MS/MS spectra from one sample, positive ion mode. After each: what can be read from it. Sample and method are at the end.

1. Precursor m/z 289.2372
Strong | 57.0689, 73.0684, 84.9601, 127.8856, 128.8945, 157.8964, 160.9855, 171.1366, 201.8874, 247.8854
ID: Ion formula probably C16H33O4+. This ion alone may not settle the call. Some main peaks are unassigned, so the spectrum may be mixed. Observed at 24.6 min.

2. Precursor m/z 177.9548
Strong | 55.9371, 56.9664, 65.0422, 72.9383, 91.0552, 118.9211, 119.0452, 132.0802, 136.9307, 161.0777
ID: No annotation. Observed at 24.6 min.

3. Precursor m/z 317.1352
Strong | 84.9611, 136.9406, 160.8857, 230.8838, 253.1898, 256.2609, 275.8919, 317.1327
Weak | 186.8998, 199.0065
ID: Unknown. Observed at 24.6 min.

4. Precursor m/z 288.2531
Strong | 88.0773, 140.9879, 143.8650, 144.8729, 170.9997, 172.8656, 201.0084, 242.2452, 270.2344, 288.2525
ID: Ion formula probably C16H34NO3+. Some main peaks are unassigned, so the spectrum may be mixed. Observed at 24.7 min.

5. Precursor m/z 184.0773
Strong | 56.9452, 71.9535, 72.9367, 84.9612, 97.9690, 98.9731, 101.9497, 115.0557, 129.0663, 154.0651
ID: No annotation. Observed at 24.8 min.

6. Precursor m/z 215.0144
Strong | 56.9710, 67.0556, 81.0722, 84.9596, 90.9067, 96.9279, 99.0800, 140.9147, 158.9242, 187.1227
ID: Likely inorganic or metal-containing ion. (p = 0.65). Observed at 24.9 min.

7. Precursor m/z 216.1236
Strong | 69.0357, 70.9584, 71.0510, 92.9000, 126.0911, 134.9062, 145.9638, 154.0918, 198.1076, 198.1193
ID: Ion formula C10H18NO4+; adduct and structure open. This scan alone may not settle the call. Some main peaks are unassigned, so the spectrum may be mixed. Observed at 24.9 min.

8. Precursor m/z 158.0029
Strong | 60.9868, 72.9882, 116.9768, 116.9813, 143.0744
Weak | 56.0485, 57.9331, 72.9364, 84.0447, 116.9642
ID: Likely inorganic or metal-containing ion. (p = 0.80). Observed at 25.1 min.

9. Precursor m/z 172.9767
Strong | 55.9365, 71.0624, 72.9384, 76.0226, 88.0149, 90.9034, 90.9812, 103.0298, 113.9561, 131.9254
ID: Likely inorganic or metal-containing ion. (p = 0.80). Observed at 25.2 min.

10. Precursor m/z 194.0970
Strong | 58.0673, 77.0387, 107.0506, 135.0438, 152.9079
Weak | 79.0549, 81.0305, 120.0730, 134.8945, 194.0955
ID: Unassigned. Observed at 25.2 min.

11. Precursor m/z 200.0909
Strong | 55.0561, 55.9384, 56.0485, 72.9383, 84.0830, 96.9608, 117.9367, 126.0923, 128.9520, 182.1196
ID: By mass alone: 126.0923 C7H12NO+. Observed at 25.2 min.

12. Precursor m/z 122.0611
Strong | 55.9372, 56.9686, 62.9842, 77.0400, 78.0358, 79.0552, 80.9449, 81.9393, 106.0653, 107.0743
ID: Losses from the precursor: HNCO to 79.0552, CH3NO to 77.0400. By mass alone: 106.0653 C7H8N+, 79.0552 C6H7+. Observed at 25.3 min.

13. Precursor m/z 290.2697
Strong | 88.0768 [C4H10NO+], 242.2479 [C15H32NO+ loss of CH4O2], 290.2681 [precursor]
Weak | 56.0527, 57.0734, 58.0678, 74.0624, 118.0864 [C5H12NO2+], 122.0813, 272.2591 [C16H34NO2+ loss of H2O]
ID: Ion C16H36NO3+, likely [M+H]+ of C16H35NO3; structure open. Class: Organonitrogen compounds. (p = 0.80). Observed at 25.3 min.
Structure candidates for C16H35NO3 [M+H]+, most likely first: N,N-bis(2-hydroxyethyl)dodecan-1-amine oxide, CCCCCCCCCCCC[N+]([O-])(CCO)CCO 0.46; other 0.54

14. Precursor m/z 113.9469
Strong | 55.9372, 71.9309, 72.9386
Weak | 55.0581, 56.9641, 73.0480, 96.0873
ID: Likely inorganic or metal-containing ion. (p = 0.80). Observed at 25.3 min.

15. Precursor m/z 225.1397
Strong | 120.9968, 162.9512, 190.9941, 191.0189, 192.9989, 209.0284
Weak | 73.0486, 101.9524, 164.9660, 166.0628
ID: Ion formula probably C15H17N2+. This spectrum alone may not be enough to confirm it. Some main peaks are unassigned, so the spectrum may be mixed. Observed at 25.3 min.

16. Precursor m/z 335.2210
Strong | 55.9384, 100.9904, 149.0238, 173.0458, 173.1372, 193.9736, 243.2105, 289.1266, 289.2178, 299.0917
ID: Ion formula C20H31O4+; adduct and structure open. Observed at 25.4 min.

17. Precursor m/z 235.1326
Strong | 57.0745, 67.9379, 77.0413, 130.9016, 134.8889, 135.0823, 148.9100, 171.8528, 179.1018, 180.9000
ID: Ion formula probably C14H19O3+. This scan alone may not settle the call. Some main peaks are unassigned, so the spectrum may be mixed. Observed at 25.4 min.

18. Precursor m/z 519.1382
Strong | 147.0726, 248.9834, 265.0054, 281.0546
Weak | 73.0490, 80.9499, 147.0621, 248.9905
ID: Likely siloxane background ion. (p = 0.95). Observed at 25.4 min.

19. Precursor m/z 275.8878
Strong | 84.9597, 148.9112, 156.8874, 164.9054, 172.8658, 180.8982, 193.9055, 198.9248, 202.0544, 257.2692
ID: Likely inorganic or metal-containing ion. (p = 0.65). Observed at 25.4 min.

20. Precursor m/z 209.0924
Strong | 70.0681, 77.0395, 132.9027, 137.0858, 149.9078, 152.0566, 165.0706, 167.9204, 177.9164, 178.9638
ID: By mass alone: 77.0395 C6H5+. Observed at 25.4 min.

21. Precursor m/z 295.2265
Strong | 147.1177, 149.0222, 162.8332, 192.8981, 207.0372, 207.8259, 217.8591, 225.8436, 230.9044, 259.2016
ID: Ion formula probably C18H31O3+. Some main peaks are unassigned, so the spectrum may be mixed. Observed at 25.5 min.

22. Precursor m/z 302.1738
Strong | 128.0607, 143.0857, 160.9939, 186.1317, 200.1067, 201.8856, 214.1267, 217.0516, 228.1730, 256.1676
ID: Ion formula probably C18H24NO3+. This scan alone may not settle the call. Observed at 25.5 min.

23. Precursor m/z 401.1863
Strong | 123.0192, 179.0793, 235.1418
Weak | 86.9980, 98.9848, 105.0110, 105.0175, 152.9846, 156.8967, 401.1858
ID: Reads as calcium adduct ion (CaC18H33O7+). (p = 0.55). Observed at 25.6 min.

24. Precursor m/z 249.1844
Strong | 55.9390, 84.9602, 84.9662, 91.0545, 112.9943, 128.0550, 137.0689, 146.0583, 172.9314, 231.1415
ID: Ion formula probably C16H25O2+. This spectrum alone may not be enough to confirm it. Some main peaks are unassigned, so the spectrum may be mixed. Observed at 25.7 min.

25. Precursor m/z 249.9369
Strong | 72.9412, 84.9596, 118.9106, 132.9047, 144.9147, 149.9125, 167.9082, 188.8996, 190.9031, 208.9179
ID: Likely inorganic or metal-containing ion. (p = 0.65). Observed at 25.7 min.

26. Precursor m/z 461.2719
Strong | 91.0592, 119.0862 [C9H11+], 120.0887, 133.0651 [C9H9O+], 135.0818, 136.0844 [C5H11N3Na+], 335.1507, 416.1965, 416.2174 [C20H31N3NaO5+ loss of C2H7N], 420.1468
ID: Ion formula probably C22H38N4NaO5+. This spectrum alone may not be enough to confirm it. (p = 0.59). Observed at 25.7 min.

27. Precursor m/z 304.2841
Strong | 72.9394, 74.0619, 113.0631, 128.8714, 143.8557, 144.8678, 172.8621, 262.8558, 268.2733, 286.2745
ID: Ion formula probably C17H38NO3+. Some main peaks are unassigned, so the spectrum may be mixed. Observed at 26.0 min.

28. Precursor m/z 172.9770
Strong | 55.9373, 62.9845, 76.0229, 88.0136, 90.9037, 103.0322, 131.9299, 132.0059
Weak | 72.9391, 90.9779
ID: Likely inorganic or metal-containing ion. (p = 0.80). Observed at 26.3 min.

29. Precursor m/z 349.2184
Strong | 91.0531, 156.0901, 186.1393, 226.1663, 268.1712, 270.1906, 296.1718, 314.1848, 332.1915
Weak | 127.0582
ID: Ion formula probably C20H30NO4+. What was isolated is the M+1 isotope of that ion. Observed at 26.3 min.

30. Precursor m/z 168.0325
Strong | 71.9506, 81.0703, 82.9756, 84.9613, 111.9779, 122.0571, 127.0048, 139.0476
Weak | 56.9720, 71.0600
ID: Unassigned. Observed at 26.5 min.

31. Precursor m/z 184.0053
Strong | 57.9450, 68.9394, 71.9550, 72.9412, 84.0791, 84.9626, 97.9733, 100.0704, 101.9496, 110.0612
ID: Likely inorganic or metal-containing ion. (p = 0.65). Observed at 26.5 min.

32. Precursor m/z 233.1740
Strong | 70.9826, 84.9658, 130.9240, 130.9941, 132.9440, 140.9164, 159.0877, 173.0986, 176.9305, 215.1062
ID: No annotation. Observed at 26.6 min.

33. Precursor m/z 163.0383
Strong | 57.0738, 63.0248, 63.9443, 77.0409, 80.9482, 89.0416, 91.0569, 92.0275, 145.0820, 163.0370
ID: Not annotated. Observed at 26.7 min.

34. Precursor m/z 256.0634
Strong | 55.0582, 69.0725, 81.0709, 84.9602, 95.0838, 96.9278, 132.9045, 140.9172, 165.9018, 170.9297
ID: By mass alone: 81.0709 C6H9+. Observed at 26.7 min.

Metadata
Source given for the study: vinegar
Acquired on: Agilent 5977B,  TripleTOF5600
Sample metadata: material: commercial vinegar
Project: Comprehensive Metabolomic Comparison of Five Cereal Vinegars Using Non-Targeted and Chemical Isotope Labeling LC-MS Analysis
Keywords: GC-MS, LC-MS
